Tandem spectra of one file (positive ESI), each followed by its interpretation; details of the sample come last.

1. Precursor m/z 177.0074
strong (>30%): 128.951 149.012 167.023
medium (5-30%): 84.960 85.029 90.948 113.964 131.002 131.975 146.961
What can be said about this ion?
Reads as inorganic or metal-containing ion. (p = 0.80). Retention 21 s.

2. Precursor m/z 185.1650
strong (>30%): 84.960 112.076 [C6H10NO+ loss of C4H11N] 123.117 [C9H15+ loss of CH6N2O] 185.165 [C10H21N2O+ precursor]
medium (5-30%): 102.970 117.980 143.997 162.008 168.138 [C10H18NO+ loss of NH3]
weak (<5%): 116.972
Annotation?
Ion formula C10H21N2O+; adduct and structure open. (p = 0.96). Retention 22 s.

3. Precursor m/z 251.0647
strong (>30%): 135.017 [C4H4N2NaO2+] 187.003 251.064 [C9H12N2NaO5+ precursor]
medium (5-30%): 85.029 [C4H5O2+] 87.044 [C4H7O2+] 139.037 [C5H8NaO3+] 205.014 210.019 228.030 232.929
What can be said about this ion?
[M+Na]+ of C9H12N2O5; probably deoxyuridine, O=c1ccn(C2CC(O)C(CO)O2)c(=O)[nH]1 or a near isomer. (p = 0.73). Retention 22 s.
Candidates for C9H12N2O5 [M+Na]+, with the chance of each: deoxyuridine, O=c1ccn(C2CC(O)C(CO)O2)c(=O)[nH]1: 0.50; something else: 0.50

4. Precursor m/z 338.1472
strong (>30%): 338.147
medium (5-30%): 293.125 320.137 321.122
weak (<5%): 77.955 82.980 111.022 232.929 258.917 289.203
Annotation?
Neutral losses: H2O to 320.137, CH3NO to 293.125. Formula candidates: C17H21N3NaO3+ (score 0.38, explains 56%). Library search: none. Retention 167 s.

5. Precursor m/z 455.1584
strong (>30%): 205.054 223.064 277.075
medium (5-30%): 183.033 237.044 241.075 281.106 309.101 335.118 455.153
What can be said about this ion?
Neutral losses: C6H10O4 to 309.101. Formula candidates: C18H33O9P2+ (score 0.15, explains 97%). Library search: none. Retention 181 s.

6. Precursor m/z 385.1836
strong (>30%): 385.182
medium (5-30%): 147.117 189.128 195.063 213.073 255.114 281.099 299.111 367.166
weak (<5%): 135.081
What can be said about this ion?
Fragments with one fitting formula: 147.117 C11H15+, 135.081 C9H11O+. No formula scored well. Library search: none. Retention 193 s.

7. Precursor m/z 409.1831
strong (>30%): 187.058 [C6H12NaO5+] 409.183 [C19H30NaO8+ precursor]
medium (5-30%): 163.111 [C11H15O+] 169.047 [C6H10NaO4+] 185.042 [C6H10NaO5+] 203.104 [C11H16NaO2+] 247.131 [C13H20NaO3+] 263.125 [C13H20NaO4+] 349.161 [C17H26NaO6+ loss of C2H4O2]
weak (<5%): 145.101 [C11H13+]
Best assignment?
Ion formula probably C19H30NaO8+. (p = 0.86). Retention 199 s.

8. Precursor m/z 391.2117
strong (>30%): 149.024 [C8H5O3+]
medium (5-30%): 93.070 [C7H9+] 105.070 [C8H9+] 107.086 [C8H11+] 119.085 [C9H11+] 123.080 [C8H11O+] 143.086 [C11H11+] 145.101 [C11H13+] 157.101 [C12H13+] 245.154 [C16H21O2+]
Identity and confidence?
Likely formula C22H30O6 ([M+H]+, ion C22H31O6+). (p = 0.84). Retention 203 s.

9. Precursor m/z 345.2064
strong (>30%): 93.070 [C7H9+] 107.086 [C8H11+] 119.086 [C9H11+] 131.086 [C10H11+] 143.086 [C11H11+] 145.101 [C11H13+] 157.101 [C12H13+] 171.117 [C13H15+] 209.132 [C16H17+] 286.098
Identity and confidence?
Ion formula C21H29O4+; adduct and structure open. (p = 0.99). Retention 213 s.

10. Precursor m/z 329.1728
strong (>30%): 271.131 [C15H20NaO3+ loss of C3H6O] 329.173 [C18H26NaO4+ precursor]
medium (5-30%): 145.101 [C11H13+] 183.117 [C14H15+] 312.077
weak (<5%): 107.085 [C8H11+] 119.086 [C9H11+] 171.117 [C13H15+] 209.131 284.081
Which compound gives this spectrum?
Ion formula probably C18H26NaO4+. (p = 0.82). Retention 223 s.

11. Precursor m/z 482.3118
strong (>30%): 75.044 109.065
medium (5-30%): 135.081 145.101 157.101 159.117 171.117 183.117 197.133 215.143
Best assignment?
Formula candidates: C26H44NO7+ (score 0.83, explains 100%). Under C26H44NO7+: main product ions: 215.143 C15H19O+, 197.133 C15H17+, 183.117 C14H15+, 171.117 C13H15+, 159.117 C12H15+, 157.101 C12H13+, 145.101 C11H13+, 135.081 C9H11O+, 109.065 C7H9O+, 75.044 C3H7O2+. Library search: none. Retention 224 s.

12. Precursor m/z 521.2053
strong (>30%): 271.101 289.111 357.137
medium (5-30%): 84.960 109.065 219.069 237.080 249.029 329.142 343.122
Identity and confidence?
Fragments with one fitting formula: 109.065 C7H9O+. No formula scored well. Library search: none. Retention 224 s.

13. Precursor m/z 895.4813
strong (>30%): 459.235 [C24H36NaO7+]
medium (5-30%): 187.058 [C6H12NaO5+] 297.182 [C18H26NaO2+] 313.178 [C18H26NaO3+]
weak (<5%): 295.168 [C18H24NaO2+]
Annotation?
Ion formula probably C48H72NaO14+. Likely class: Macrolides and analogues. (p = 0.81). Retention 224 s.

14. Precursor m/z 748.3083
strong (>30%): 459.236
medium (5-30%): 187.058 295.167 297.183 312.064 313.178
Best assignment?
Formula candidates: C42H47NNaO10+ (score 0.10, explains 84%). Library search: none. Retention 224 s.

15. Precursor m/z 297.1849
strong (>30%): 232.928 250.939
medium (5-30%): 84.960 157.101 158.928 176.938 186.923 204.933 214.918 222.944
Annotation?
Ion formula probably C20H25O2+. Some main peaks are unassigned, so the spectrum may be mixed. Retention 226 s.

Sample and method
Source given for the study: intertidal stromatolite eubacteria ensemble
Acquired on: Q Exactive
Preparation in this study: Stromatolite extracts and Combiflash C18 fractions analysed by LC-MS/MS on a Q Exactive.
Sample metadata: setting: intertidal pool
Study: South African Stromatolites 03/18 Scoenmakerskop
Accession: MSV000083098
